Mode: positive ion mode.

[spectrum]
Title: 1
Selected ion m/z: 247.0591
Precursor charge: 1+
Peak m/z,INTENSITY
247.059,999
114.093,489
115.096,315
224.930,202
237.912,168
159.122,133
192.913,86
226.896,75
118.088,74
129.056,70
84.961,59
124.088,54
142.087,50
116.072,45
Ion formula C9H12KN4O2+; adduct and structure open. This ion alone may not settle the call. Retention time: 1.0 min.

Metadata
Source: Homo sapiens
MS platform: Q Exactive
Preparation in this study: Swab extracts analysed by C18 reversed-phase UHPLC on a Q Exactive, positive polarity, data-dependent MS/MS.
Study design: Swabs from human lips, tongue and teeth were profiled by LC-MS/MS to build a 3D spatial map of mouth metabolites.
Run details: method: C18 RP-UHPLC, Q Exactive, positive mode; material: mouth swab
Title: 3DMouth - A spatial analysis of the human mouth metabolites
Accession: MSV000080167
